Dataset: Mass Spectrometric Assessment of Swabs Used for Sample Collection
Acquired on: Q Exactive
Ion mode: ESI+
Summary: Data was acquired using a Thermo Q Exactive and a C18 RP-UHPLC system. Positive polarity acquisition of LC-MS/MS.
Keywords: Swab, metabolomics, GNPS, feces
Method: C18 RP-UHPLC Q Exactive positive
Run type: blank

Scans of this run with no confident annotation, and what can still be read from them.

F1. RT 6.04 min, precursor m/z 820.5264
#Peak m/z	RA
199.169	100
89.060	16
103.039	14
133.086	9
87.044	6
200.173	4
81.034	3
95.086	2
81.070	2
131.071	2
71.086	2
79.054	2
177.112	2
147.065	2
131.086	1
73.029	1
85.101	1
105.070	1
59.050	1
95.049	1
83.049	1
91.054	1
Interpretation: By mass alone: 103.039 C4H7O3+, 89.060 C4H9O2+, 87.044 C4H7O2+.

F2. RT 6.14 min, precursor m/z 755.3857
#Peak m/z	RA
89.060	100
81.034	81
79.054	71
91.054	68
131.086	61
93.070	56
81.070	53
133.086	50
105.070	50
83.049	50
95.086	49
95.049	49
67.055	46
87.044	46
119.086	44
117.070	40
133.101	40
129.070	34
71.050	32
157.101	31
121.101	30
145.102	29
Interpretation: By mass alone: 157.101 C12H13+, 145.102 C11H13+, 131.086 C10H11+, 129.070 C10H9+, 121.101 C9H13+, 119.086 C9H11+, 117.070 C9H9+, 105.070 C8H9+, 95.086 C7H11+, 93.070 C7H9+, 91.054 C7H7+, 89.060 C4H9O2+, 87.044 C4H7O2+, 81.070 C6H9+, 79.054 C6H7+, 71.050 C4H7O+, 67.055 C5H7+. Candidate ion formulas, none certain: C38H59O15+ 0.45.

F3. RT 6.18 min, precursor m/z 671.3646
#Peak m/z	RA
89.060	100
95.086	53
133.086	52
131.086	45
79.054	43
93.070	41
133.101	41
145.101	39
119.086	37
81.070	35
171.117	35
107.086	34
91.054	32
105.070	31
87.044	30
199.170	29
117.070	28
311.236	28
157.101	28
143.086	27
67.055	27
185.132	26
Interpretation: By mass alone: 171.117 C13H15+, 157.101 C12H13+, 145.101 C11H13+, 143.086 C11H11+, 131.086 C10H11+, 119.086 C9H11+, 117.070 C9H9+, 107.086 C8H11+, 105.070 C8H9+, 95.086 C7H11+, 93.070 C7H9+, 91.054 C7H7+, 89.060 C4H9O2+, 87.044 C4H7O2+, 81.070 C6H9+, 79.054 C6H7+, 67.055 C5H7+. Candidate ion formulas, none certain: C34H55O13+ 0.37.

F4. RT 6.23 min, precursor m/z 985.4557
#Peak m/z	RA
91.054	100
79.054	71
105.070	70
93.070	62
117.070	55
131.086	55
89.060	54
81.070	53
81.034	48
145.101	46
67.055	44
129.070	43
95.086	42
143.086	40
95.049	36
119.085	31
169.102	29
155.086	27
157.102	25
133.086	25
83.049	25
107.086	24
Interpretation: By mass alone: 169.102 C13H13+, 157.102 C12H13+, 155.086 C12H11+, 145.101 C11H13+, 143.086 C11H11+, 131.086 C10H11+, 129.070 C10H9+, 119.085 C9H11+, 117.070 C9H9+, 107.086 C8H11+, 105.070 C8H9+, 95.086 C7H11+, 93.070 C7H9+, 91.054 C7H7+, 89.060 C4H9O2+, 83.049 C5H7O+, 81.070 C6H9+, 81.034 C5H5O+, 79.054 C6H7+, 67.055 C5H7+.

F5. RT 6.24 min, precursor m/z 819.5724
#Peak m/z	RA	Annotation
89.060	100	C4H9O2+
133.086	42
85.101	20	C6H13+
87.044	20	C4H7O2+
71.086	18	C5H11+
57.070	17	C4H9+
177.112	10
171.138	10	C10H19O2+
73.065	10	C4H9O+
117.091	10	C6H13O2+
81.034	8	C5H5O+
79.055	7	C6H7+
281.248	6	C18H33O2+
447.346	5	C28H47O4+
172.142	5
91.054	5	C7H7+
73.029	5	C3H5O2+
93.070	5	C7H9+
81.070	5	C6H9+
95.049	5	C6H7O+
83.049	4	C5H7O+
95.086	4
Interpretation: Likely formula C40H82O16 ([M+H]+, ion C40H83O16+).
Structure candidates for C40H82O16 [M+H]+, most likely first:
CCCCCCCCCCOCCOCCOCCOCCOCCOCCOCCOCCOCCOCCOCCOCCOCCOCCOCCO 45%
not listed 55%

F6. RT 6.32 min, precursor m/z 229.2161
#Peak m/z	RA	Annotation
89.060	100
57.070	75	C4H9+ (C10H20O2 lost)
71.086	58	C5H11+ (C9H18O2 lost)
85.101	44	C6H13+ (C8H16O2 lost)
209.130	39
139.052	20
73.065	8	C4H9O+ (C10H20O lost)
126.044	5
207.054	4
163.028	4
107.070	3
90.063	2
189.044	2
58.074	2
119.002	2
148.057	1
86.105	1
72.089	1
83.086	1
117.039	1
Interpretation: Likely formula C14H28O2 ([M+H]+, ion C14H29O2+).

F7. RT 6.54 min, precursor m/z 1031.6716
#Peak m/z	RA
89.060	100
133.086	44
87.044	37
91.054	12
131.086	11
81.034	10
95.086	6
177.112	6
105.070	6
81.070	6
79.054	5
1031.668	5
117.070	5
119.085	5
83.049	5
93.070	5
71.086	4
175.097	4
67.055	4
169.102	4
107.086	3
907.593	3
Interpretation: By mass alone: 131.086 C10H11+, 119.085 C9H11+, 117.070 C9H9+, 105.070 C8H9+, 95.086 C7H11+, 91.054 C7H7+, 89.060 C4H9O2+, 87.044 C4H7O2+, 83.049 C5H7O+, 81.070 C6H9+, 81.034 C5H5O+, 79.054 C6H7+.

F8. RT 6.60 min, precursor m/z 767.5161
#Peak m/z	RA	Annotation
89.060	100	C4H9O2+
767.514	51	C37H76NaO14+ (precursor)
133.086	47
87.044	23	C4H7O2+
177.112	10
131.070	6	C6H11O3+
71.086	4
447.346	3
73.065	3
175.097	3
90.063	3
117.091	3
134.089	2
73.029	2
81.034	2
121.064	2
57.070	1
113.060	1
107.071	1
Interpretation: Tentative composition C37H76NaO14+. This ion alone may not settle the call.

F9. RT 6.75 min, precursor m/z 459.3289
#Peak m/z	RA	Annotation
459.330	100	C23H48NaO7+ (precursor)
89.060	11	C4H9O2+
133.086	6
87.044	1	C4H7O2+
177.112	1
73.029	1	C3H5O2+
Interpretation: Tentatively CCCCCCCCCCCOCCOCCOCCOCCOCCOCCO or a related isomer (C23H48O7, [M+Na]+). Class: Organooxygen compounds. This ion alone may not settle the call.

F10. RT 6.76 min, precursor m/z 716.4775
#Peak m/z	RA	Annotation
227.201	100	C14H27O2+
103.039	18	C4H7O3+
89.060	15	C4H9O2+
228.204	8
133.086	8
87.044	5	C4H7O2+
73.029	5	C3H5O2+
57.070	3
285.206	3
71.086	2
85.101	2
147.065	2
95.086	2
131.070	1
73.065	1
177.112	1
59.050	1
117.091	1
81.070	1
109.101	1
Interpretation: Tentatively CCCCCCCCCCCC(=O)OCCOCCOCCOCCOCCOCCOCCOCCOCCOCCOCC(=O)O or a related isomer (C34H66O14, [M+NH4]+). Class: Carboxylic acids and derivatives.
Structure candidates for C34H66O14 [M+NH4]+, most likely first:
CCCCCCCCCCCC(=O)OCCOCCOCCOCCOCCOCCOCCOCCOCCOCCOCC(=O)O 64%
not listed 36%

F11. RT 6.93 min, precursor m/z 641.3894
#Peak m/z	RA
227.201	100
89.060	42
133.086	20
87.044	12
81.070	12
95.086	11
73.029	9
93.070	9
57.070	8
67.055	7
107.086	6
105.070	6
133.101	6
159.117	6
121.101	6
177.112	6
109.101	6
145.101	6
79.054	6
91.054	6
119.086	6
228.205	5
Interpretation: By mass alone: 159.117 C12H15+, 145.101 C11H13+, 121.101 C9H13+, 119.086 C9H11+, 109.101 C8H13+, 107.086 C8H11+, 105.070 C8H9+, 95.086 C7H11+, 93.070 C7H9+, 91.054 C7H7+, 89.060 C4H9O2+, 87.044 C4H7O2+, 81.070 C6H9+, 79.054 C6H7+, 73.029 C3H5O2+, 67.055 C5H7+, 57.070 C4H9+. Candidate ion formulas, none certain: C34H57O11+ 0.48.

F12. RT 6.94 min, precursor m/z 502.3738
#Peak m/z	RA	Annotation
89.060	100
133.086	57
433.194	43
121.065	33	C8H9O+
71.086	28	C5H11+
165.091	23	C10H13O2+
87.044	21	C4H7O2+
359.207	18	C18H31O7+ (C9H21N lost)
85.101	18	C6H13+
291.232	15
57.070	15	C4H9+
177.113	14
415.182	13
247.206	13	C17H27O+
434.196	7
209.118	6	C12H17O3+
147.080	6	C10H11O+
319.137	5
451.207	4
485.353	4
447.348	4
241.216	4
Interpretation: Tentatively CCCCCCCCCc1ccc(OCCOCCOCCOCCOCCOCCO)cc1 or a related isomer (C27H48O7, [M+NH4]+). Class: Benzene and substituted derivatives.
Structure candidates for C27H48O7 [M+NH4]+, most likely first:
CCCCCCC(C)(C)c1ccc(OCCOCCOCCOCCOCCOCCO)cc1 21%
CCCCCCCCCc1ccc(OCCOCCOCCOCCOCCOCCO)cc1 14%
not listed 65%

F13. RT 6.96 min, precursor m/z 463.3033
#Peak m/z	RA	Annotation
463.304	100	C25H44NaO6+ (precursor)
89.060	20
133.086	8
95.086	7	C7H11+
57.070	6	C4H9+
81.070	6	C6H9+
87.044	5	C4H7O2+
73.029	5	C3H5O2+
71.086	5	C5H11+
205.196	4	C15H25+
85.101	4	C6H13+
98.984	4
434.193	4
121.101	4	C9H13+
59.050	4	C3H7O+
435.194	4
103.076	4	C5H11O2+
93.070	4	C7H9+
109.101	3	C8H13+
135.117	3	C10H15+
69.070	3	C5H9+
79.054	3	C6H7+
Interpretation: Tentative composition C25H44NaO6+.
Structure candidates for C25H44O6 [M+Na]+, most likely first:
CCCCCCC(C)(C)c1ccc(OCCOCCOCCOCCOCCO)cc1 38%
not listed 62%

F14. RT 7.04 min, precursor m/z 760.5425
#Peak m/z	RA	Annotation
241.216	100	C15H29O2+
89.060	52	C4H9O2+
133.086	26
87.044	16	C4H7O2+
227.201	9	C14H27O2+
242.219	7
73.029	7	C3H5O2+
177.112	7
57.070	6	C4H9+
95.086	6	C7H11+
71.086	5	C5H11+
103.039	5	C4H7O3+
73.065	4	C4H9O+
85.101	4
81.070	4
67.055	4
105.070	3
79.054	3
131.086	3
121.101	3
93.070	3
131.071	3
Interpretation: Tentative composition C37H78NO14+.

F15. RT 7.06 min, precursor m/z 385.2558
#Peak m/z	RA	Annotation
385.257	100	C21H37O6+ (precursor)
89.060	1
93.070	1	C7H9+
205.195	1	C15H25+ (C6H12O6 lost)
149.133	1	C11H17+
121.101	1	C9H13+
81.070	1	C6H9+
95.086	1	C7H11+
Interpretation: Tentative composition C21H37O6+. A better scan would help confirm this.

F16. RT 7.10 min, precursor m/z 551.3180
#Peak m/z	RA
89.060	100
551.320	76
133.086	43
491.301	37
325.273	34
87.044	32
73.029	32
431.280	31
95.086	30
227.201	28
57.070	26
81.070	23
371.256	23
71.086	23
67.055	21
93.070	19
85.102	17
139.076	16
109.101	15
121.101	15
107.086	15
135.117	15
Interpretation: Losses from the precursor: C6H12O6 to 371.256. By mass alone: 135.117 C10H15+, 121.101 C9H13+, 109.101 C8H13+, 107.086 C8H11+, 95.086 C7H11+, 93.070 C7H9+, 89.060 C4H9O2+, 87.044 C4H7O2+, 85.102 C6H13+, 81.070 C6H9+, 73.029 C3H5O2+, 71.086 C5H11+, 67.055 C5H7+, 57.070 C4H9+. Candidate ion formulas, none certain: C30H47O9+ 0.19.

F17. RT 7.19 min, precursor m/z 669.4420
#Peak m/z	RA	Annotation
227.201	100	C14H27O2+
73.029	24	C3H5O2+
325.274	22	C20H37O3+
89.060	20	C4H9O2+
133.086	11
326.277	8
255.232	7	C16H31O2+
228.204	6
81.070	5	C6H9+
57.070	5	C4H9+
95.086	5	C7H11+
87.044	5	C4H7O2+
307.263	4	C20H35O2+
71.086	4
67.055	3
109.101	3
85.101	3
83.086	2
177.112	2
69.070	2
199.133	2
97.101	2
Interpretation: Tentative composition C33H65O13+. This ion alone may not settle the call.

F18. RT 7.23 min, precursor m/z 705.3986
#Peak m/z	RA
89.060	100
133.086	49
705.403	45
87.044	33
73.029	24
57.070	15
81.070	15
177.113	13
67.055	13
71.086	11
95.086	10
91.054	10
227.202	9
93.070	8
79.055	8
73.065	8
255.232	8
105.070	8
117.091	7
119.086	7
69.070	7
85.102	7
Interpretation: By mass alone: 119.086 C9H11+, 105.070 C8H9+, 95.086 C7H11+, 93.070 C7H9+, 91.054 C7H7+, 89.060 C4H9O2+, 87.044 C4H7O2+, 85.102 C6H13+, 81.070 C6H9+, 79.055 C6H7+, 73.065 C4H9O+, 73.029 C3H5O2+, 71.086 C5H11+, 69.070 C5H9+, 67.055 C5H7+, 57.070 C4H9+. Candidate ion formulas, none certain: C42H57O9+ 0.50.

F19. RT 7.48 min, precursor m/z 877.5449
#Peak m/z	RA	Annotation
89.060	100	C4H9O2+
199.133	59	C11H19O3+
133.086	53
87.044	46	C4H7O2+
215.128	22	C11H19O4+
73.029	22	C3H5O2+
81.070	22	C6H9+
67.055	20	C5H7+
255.233	18	C16H31O2+
877.548	18	C43H82NaO16+ (precursor)
79.055	11	C6H7+
95.086	10	C7H11+
91.054	9	C7H7+
109.102	9	C8H13+
57.070	8	C4H9+
95.049	8	C6H7O+
133.102	8
177.113	8
85.101	8	C6H13+
93.070	7	C7H9+
117.070	7	C9H9+
227.201	7	C14H27O2+
Interpretation: Tentative composition C43H82NaO16+. This ion alone may not settle the call.

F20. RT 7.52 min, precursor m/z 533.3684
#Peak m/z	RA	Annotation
255.232	100	C16H31O2+
59.050	65	C3H7O+
117.091	16	C6H13O2+
89.060	12	C4H9O2+
57.070	7	C4H9+
133.086	6
81.070	6	C6H9+
87.044	6	C4H7O2+
73.029	5	C3H5O2+
227.201	5	C14H27O2+
175.133	5	C9H19O3+
57.034	5	C3H5O+
256.237	5
288.178	3
321.142	3
71.086	3
447.343	3
95.086	3
85.101	2
109.102	2
69.070	2
67.055	2
Interpretation: Tentative composition C28H53O9+. This ion alone may not settle the call.

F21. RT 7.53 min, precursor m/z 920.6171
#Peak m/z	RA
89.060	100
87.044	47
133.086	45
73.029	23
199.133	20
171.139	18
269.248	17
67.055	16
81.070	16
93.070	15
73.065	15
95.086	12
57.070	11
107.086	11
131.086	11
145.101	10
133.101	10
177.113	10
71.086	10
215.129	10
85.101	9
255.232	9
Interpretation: By mass alone: 171.139 C10H19O2+, 145.101 C11H13+, 131.086 C10H11+, 107.086 C8H11+, 95.086 C7H11+, 93.070 C7H9+, 89.060 C4H9O2+, 87.044 C4H7O2+, 85.101 C6H13+, 81.070 C6H9+, 73.065 C4H9O+, 73.029 C3H5O2+, 71.086 C5H11+, 67.055 C5H7+, 57.070 C4H9+.

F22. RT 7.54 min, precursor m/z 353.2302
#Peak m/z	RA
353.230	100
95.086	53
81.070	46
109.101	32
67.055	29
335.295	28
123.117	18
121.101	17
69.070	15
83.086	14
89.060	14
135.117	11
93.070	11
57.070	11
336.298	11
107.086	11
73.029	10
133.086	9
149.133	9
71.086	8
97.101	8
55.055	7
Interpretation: By mass alone: 149.133 C11H17+, 135.117 C10H15+, 123.117 C9H15+, 121.101 C9H13+, 109.101 C8H13+, 107.086 C8H11+, 97.101 C7H13+, 95.086 C7H11+, 93.070 C7H9+, 89.060 C4H9O2+, 83.086 C6H11+, 81.070 C6H9+, 73.029 C3H5O2+, 71.086 C5H11+, 69.070 C5H9+, 67.055 C5H7+, 57.070 C4H9+, 55.055 C4H7+. Candidate ion formulas, none certain: C20H33O5+ 0.24. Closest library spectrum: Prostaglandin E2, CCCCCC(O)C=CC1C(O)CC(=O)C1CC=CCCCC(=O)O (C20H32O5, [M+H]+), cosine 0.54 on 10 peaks; too weak to name it.
